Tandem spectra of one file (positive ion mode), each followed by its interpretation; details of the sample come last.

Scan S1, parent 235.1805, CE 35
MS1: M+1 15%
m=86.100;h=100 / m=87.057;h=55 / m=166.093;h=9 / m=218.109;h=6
Tentative composition C14H23N2O+. Some main peaks are unassigned, so the spectrum may be mixed. Retention 10.8 min.

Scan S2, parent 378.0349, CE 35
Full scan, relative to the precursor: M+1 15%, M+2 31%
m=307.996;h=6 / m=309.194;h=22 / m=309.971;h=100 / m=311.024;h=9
Likely inorganic or metal-containing ion. This scan alone may not settle the call. Retention 10.8 min.

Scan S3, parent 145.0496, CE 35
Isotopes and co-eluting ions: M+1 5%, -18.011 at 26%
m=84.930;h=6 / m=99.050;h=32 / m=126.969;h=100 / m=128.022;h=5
Tentative composition C6H9O4+. This scan alone may not settle the call. Some main peaks are unassigned, so the spectrum may be mixed. Retention 10.8 min.

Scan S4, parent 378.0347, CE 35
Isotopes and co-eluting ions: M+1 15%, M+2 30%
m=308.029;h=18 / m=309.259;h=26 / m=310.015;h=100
Likely inorganic or metal-containing ion. This scan alone may not settle the call. Retention 10.8 min.

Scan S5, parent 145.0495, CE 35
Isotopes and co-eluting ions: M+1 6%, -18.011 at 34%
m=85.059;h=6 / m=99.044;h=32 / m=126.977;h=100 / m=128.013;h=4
Tentative composition C6H9O4+. This scan alone may not settle the call. Some main peaks are unassigned, so the spectrum may be mixed. Retention 10.8 min.

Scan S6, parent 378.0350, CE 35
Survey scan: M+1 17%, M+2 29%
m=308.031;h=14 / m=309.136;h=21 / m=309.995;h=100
Likely inorganic or metal-containing ion. This scan alone may not settle the call. Retention 10.9 min.

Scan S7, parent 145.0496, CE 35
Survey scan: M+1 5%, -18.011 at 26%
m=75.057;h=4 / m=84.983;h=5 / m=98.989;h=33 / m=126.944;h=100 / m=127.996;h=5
Tentative composition C6H9O4+. This scan alone may not settle the call. Some main peaks are unassigned, so the spectrum may be mixed. Retention 10.9 min.

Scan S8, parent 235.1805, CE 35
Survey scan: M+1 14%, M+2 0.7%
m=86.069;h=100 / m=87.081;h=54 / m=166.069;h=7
Tentative composition C14H23N2O+. Some main peaks are unassigned, so the spectrum may be mixed. Retention 10.9 min.

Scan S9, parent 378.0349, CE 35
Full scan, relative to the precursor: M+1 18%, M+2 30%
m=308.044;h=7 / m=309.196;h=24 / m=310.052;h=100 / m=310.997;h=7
Likely inorganic or metal-containing ion. This scan alone may not settle the call. Retention 10.9 min.

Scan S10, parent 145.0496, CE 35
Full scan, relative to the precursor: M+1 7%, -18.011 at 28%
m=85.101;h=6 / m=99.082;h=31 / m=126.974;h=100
Tentative composition C6H9O4+. Some main peaks are unassigned, so the spectrum may be mixed. Retention 10.9 min.

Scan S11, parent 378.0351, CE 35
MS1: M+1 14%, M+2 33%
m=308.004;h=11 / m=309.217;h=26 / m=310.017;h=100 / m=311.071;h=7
Likely inorganic or metal-containing ion. This scan alone may not settle the call. Retention 10.9 min.

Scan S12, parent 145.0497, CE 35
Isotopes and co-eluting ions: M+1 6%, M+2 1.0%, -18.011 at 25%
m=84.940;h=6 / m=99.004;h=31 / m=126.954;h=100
Tentative composition C6H9O4+. This scan alone may not settle the call. Some main peaks are unassigned, so the spectrum may be mixed. Retention 10.9 min.

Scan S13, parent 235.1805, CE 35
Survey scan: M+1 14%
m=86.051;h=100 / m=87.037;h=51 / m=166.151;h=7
Tentative composition C14H23N2O+. Some main peaks are unassigned, so the spectrum may be mixed. Retention 10.9 min.

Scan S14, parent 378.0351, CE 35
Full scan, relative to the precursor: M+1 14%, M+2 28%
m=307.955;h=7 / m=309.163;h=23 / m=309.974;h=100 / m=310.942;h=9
Likely inorganic or metal-containing ion. Retention 11.0 min.

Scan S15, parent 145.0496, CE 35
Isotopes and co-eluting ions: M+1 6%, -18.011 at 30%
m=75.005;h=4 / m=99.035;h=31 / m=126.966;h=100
Tentative composition C6H9O4+. This scan alone may not settle the call. Some main peaks are unassigned, so the spectrum may be mixed. Retention 11.0 min.

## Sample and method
Listed for the study as a whole: Jatropha curcas, blank sample
Mass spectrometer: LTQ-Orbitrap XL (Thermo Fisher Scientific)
Sample: dev stage: stage 4; tissue: fruit; isolate: KDRI2022_SE15_JC0004; organism: Jatropha curcas
Title: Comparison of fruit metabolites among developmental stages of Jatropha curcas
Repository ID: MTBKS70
